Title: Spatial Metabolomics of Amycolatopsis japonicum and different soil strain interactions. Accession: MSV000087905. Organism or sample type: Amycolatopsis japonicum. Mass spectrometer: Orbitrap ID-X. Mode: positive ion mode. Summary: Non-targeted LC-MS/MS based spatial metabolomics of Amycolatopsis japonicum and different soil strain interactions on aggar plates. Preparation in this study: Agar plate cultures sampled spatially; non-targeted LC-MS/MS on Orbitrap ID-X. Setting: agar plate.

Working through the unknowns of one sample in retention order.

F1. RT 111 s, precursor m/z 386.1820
(83.060, 56)(C4H7N2+) (95.060, 199)(C5H7N2+) (107.060, 44)(C6H7N2+) (110.071, 745)(C5H8N3+) (112.063, 36) (122.071, 605)(C6H8N3+) (124.087, 1000)(C6H10N3+) (134.096, 45)(C9H12N+) (156.077, 801)(C6H10N3O2+) (168.077, 229)(C7H10N3O2+) (203.118, 144)(C12H15N2O+) (231.113, 92)(C13H15N2O2+) (340.176, 139)(C18H22N5O2+) (386.182, 81)(precursor)
Call: Ion formula probably C19H24N5O4+.

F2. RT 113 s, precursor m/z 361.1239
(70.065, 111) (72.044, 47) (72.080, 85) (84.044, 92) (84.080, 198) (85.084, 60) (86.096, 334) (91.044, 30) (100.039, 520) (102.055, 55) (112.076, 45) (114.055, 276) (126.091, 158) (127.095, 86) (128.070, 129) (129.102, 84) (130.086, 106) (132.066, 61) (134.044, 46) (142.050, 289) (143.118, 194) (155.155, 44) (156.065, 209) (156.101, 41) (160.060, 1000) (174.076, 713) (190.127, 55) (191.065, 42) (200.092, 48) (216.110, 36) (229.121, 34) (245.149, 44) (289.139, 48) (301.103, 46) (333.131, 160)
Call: Candidate ion formulas, none certain: C14H21N2O9+, score 0.79. If right, neutral C14H20N2O9, [M+H]+. If C14H21N2O9+: peaks explained: 301.103 C12H17N2O7+, 289.139 C12H21N2O6+, 245.149 C11H21N2O4+, 200.092 C9H14NO4+, 191.065 C6H11N2O5+, 174.076 C7H12NO4+, 160.060 C6H10NO4+, 156.101 C8H14NO2+, 156.065 C7H10NO3+, 143.118 C7H15N2O+, 142.050 C6H8NO3+, 134.044 C4H8NO4+, 132.066 C5H10NO3+, 130.086 C6H12NO2+, 129.102 C6H13N2O+, 128.070 C6H10NO2+, 126.091 C7H12NO+, 114.055 C5H8NO2+, 112.076 C6H10NO+, 102.055 C4H8NO2+, 100.039 C4H6NO2+, 86.096 C5H12N+, 84.080 C5H10N+, 84.044 C4H6NO+, 72.080 C4H10N+, 72.044 C3H6NO+, 70.065 C4H8N+.

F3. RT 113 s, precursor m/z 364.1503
(70.065, 27) (72.081, 22) (84.044, 28) (84.081, 47)(C5H10N+) (86.096, 37) (88.040, 28) (120.081, 836)(C8H10N+) (125.071, 28) (126.091, 23) (130.050, 51)(C5H8NO3+) (134.097, 51)(C9H12N+) (171.077, 687)(C7H11N2O3+) (200.055, 264)(C8H10NO5+) (217.082, 1000)(C8H13N2O5+) (233.116, 60)(C14H17O3+) (234.124, 59) (364.150, 90)(precursor)
Call: Likely formula C17H21N3O6 ([M+H]+, ion C17H22N3O6+).
Ranked candidates for C17H21N3O6 [M+H]+: COC(=O)C=CC(=O)NCC(NC(=O)C(N)Cc1ccccc1)C(=O)O (0.12) | NC(Cc1ccccc1)C(=O)NC(CN1C(=O)CCC1C(=O)O)C(=O)O (in silico) (0.03) | C=C(NC(=O)C(N)Cc1ccccc1)C(=O)NC(CCC(=O)O)C(=O)O (in silico) (0.03) | other (0.82)

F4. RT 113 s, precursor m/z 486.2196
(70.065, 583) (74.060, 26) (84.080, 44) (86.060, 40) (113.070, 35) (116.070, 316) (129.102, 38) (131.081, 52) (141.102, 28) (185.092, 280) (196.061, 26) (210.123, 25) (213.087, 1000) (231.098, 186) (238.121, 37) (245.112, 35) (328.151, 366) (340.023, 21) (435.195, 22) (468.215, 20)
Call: Candidate ion formulas, none certain: C20H32N5O9+, score 0.13. Fragments with one fitting formula: 131.081 C5H11N2O2+, 116.070 C5H10NO2+, 70.065 C4H8N+. Commonly read as 70.065 (proline immonium), though other structures fit.

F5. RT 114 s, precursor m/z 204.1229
(56.049, 112)(C3H6N+) (60.044, 49)(C2H6NO+) (69.070, 117)(C5H9+) (70.065, 107)(C4H8N+) (71.049, 45)(C4H7O+) (74.060, 76)(C3H8NO+) (84.044, 60)(C4H6NO+) (84.080, 92)(C5H10N+) (86.096, 916)(C5H12N+) (87.099, 1000) (88.039, 195)(C3H6NO2+) (98.096, 129)(C6H12N+) (102.055, 143)(C4H8NO2+) (130.063, 53) (132.102, 131)(C6H14NO2+) (133.105, 175) (158.117, 715)(C8H16NO2+) (189.115, 81)
Call: Composition C9H18NO4+; not identified further. Likely class: Carboxylic acids and derivatives.

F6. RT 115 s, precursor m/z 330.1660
(70.065, 1000)(C4H8N+) (72.081, 132)(C4H10N+) (84.081, 78)(C5H10N+) (86.097, 62)(C5H12N+) (88.040, 73)(C3H6NO2+) (99.091, 26) (109.876, 24) (110.072, 23) (114.092, 31) (125.071, 90)(C6H9N2O+) (127.087, 53)(C6H11N2O+) (128.144, 24) (134.097, 35) (167.083, 46) (169.135, 26) (185.093, 238) (196.061, 40) (197.093, 36) (213.089, 39) (215.141, 205)(C13H17N3+•) (225.125, 53) (263.761, 27) (324.209, 30)
Call: Tentatively Asp-Pro-Val, CC(C)C(NC(=O)C1CCCN1C(=O)C(N)CC(=O)O)C(=O)O or a related isomer (C14H23N3O6, [M+H]+).
Ranked candidates for C14H23N3O6 [M+H]+: Asp-Pro-Val, CC(C)C(NC(=O)C1CCCN1C(=O)C(N)CC(=O)O)C(=O)O (0.66) | other (0.34)

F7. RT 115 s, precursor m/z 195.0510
(55.934, 23) (70.065, 184) (79.029, 43)(C4H3N2+) (79.053, 17) (84.044, 14)(C4H6NO+) (84.080, 30) (89.060, 31) (98.060, 47) (121.051, 157)(C5H5N4+) (121.076, 17) (123.092, 20) (125.071, 59) (135.019, 164) (136.047, 31) (149.107, 41) (159.030, 113) (160.014, 129) (167.056, 88)(C6H7N4O2+) (177.041, 339)(C7H5N4O2+) (178.025, 51)(C7H4N3O3+) (195.051, 1000)(precursor)
Call: [M+H]+ of C7H6N4O3; best candidate, uncertain: Nc1nc2[nH]cc(C(=O)O)c2c(=O)[nH]1.
Ranked candidates for C7H6N4O3 [M+H]+: Nc1nc2[nH]cc(C(=O)O)c2c(=O)[nH]1 (0.60) | Nc1nc2c(C(=O)O)c[nH]c2c(=O)[nH]1 (0.05) | other (0.35)

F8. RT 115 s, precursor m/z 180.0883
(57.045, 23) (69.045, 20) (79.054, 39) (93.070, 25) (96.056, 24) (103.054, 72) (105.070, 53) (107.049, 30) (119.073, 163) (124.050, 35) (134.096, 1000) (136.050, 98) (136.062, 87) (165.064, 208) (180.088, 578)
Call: Fragments with one fitting formula: 136.062 C5H6N5+, 134.096 C9H12N+, 105.070 C8H9+, 103.054 C8H7+.

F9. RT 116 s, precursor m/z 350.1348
(70.065, 272)(C4H8N+) (84.081, 148)(C5H10N+) (85.029, 49)(C4H5O2+) (86.024, 172)(C3H4NO2+) (88.040, 54)(C3H6NO2+) (100.040, 148)(C4H6NO2+) (113.035, 109)(C4H5N2O2+) (113.086, 59) (114.043, 297) (118.050, 56)(C4H8NO3+) (120.081, 264)(C8H10N+) (128.035, 325)(C5H6NO3+) (136.076, 134)(C8H10NO+) (146.046, 260) (150.058, 67) (177.103, 176) (187.108, 141)(C8H15N2O3+) (205.099, 1000) (260.141, 111) (279.103, 53)
Call: Likely formula C16H19N3O6 ([M+H]+, ion C16H20N3O6+). Likely class: Carboxylic acids and derivatives.

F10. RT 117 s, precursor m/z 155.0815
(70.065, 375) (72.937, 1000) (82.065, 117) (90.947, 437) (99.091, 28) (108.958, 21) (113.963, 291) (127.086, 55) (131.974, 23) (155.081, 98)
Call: Ion formula probably C7H11N2O2+. Some main peaks are unassigned, so the spectrum may be mixed.

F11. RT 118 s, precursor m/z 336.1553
(70.065, 1000)(C4H8N+) (74.051, 29) (74.060, 37) (84.044, 31) (84.081, 51)(C5H10N+) (86.060, 360)(C4H8NO+) (86.097, 31) (87.044, 29) (88.040, 135)(C3H6NO2+) (104.071, 57)(C4H10NO2+) (113.035, 28) (114.043, 65) (120.082, 74)(C8H10N+) (127.087, 572)(C6H11N2O+) (132.066, 433)(C5H10NO3+) (134.097, 44)(C9H12N+) (136.076, 44)(C8H10NO+) (155.082, 89)(C7H11N2O2+) (177.103, 58) (205.099, 274) (233.170, 34)
Call: Likely formula C16H21N3O5 ([M+H]+, ion C16H22N3O5+).

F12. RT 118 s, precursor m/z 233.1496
(56.050, 262)(C3H6N+) (57.034, 24) (58.065, 67)(C3H8N+) (69.070, 37) (74.060, 1000)(C3H8NO+) (84.045, 49)(C4H6NO+) (86.097, 403)(C5H12N+) (101.071, 39) (132.103, 86)(C6H14NO2+) (187.145, 46)
Call: Likely formula C10H20N2O4 ([M+H]+, ion C10H21N2O4+).
Ranked candidates for C10H20N2O4 [M+H]+: Threonylleucine, CC(C)CC(NC(=O)C(N)C(C)O)C(=O)O (0.30) | Thr-Ile, CCC(C)C(NC(=O)C(N)C(C)O)C(=O)O (0.10) | other (0.60)

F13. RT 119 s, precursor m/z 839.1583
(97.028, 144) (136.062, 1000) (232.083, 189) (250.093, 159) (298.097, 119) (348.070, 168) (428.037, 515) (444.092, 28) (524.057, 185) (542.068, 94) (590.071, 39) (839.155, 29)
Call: Fragments with one fitting formula: 136.062 C5H6N5+, 97.028 C5H5O2+. Commonly read as 136.062 (protonated adenine), though other structures fit.

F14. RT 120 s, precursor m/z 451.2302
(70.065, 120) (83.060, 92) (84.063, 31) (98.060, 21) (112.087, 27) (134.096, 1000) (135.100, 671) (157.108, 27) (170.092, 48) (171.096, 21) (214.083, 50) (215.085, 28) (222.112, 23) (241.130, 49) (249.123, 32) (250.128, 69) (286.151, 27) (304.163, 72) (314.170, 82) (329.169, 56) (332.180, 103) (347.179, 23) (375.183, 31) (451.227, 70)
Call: Candidate ion formulas, none certain: C20H31N6O6+, score 0.16. Fragments with one fitting formula: 134.096 C9H12N+, 83.060 C4H7N2+, 70.065 C4H8N+.

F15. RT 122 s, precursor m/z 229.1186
(55.054, 65)(C4H7+) (56.049, 43)(C3H6N+) (69.070, 1000)(C5H9+) (70.029, 90)(C3H4NO+) (70.065, 614)(C4H8N+) (72.081, 132)(C4H10N+) (73.028, 68)(C3H5O2+) (73.039, 79)(C2H5N2O+) (73.064, 108)(C4H9O+) (80.013, 47)(C4H2NO+) (82.065, 47)(C5H8N+) (84.044, 124)(C4H6NO+) (84.081, 195)(C5H10N+) (85.039, 531)(C3H5N2O+) (86.096, 959)(C5H12N+) (88.039, 207)(C3H6NO2+) (96.044, 60)(C5H6NO+) (96.081, 232)(C6H10N+) (98.024, 420)(C4H4NO2+) (98.956, 63) (110.023, 975)(C5H4NO2+) (113.107, 719)(C6H13N2+) (115.050, 61)(C4H7N2O2+) (116.966, 102) (124.039, 259)(C6H6NO2+) (125.071, 43)(C6H9N2O+) (138.091, 55)(C8H12NO+) (141.102, 618)(C7H13N2O+) (142.982, 222) (154.982, 411) (155.117, 128)(C8H15N2O+) (156.102, 138)(C8H14NO2+) (166.087, 251)(C9H12NO2+) (168.998, 125) (180.997, 43) (199.008, 56)
Call: Likely formula C10H16N2O4 ([M+H]+, ion C10H17N2O4+).

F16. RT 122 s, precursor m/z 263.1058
(56.050, 1000)(C3H6N+) (86.060, 537)(C4H8NO+) (88.022, 44)(C3H6NS+) (98.061, 272)(C5H8NO+) (103.022, 20) (120.048, 38) (134.028, 33) (144.066, 374) (221.097, 24)
Call: [M+H]+ of C10H18N2O4S, probably 2-acetamido-4-(2-acetamidoethylsulfanyl)butanoic acid, CC(=O)NCCSCCC(NC(C)=O)C(=O)O.
Ranked candidates for C10H18N2O4S [M+H]+: 2-acetamido-4-(2-acetamidoethylsulfanyl)butanoic acid, CC(=O)NCCSCCC(NC(C)=O)C(=O)O (0.71) | other (0.29)
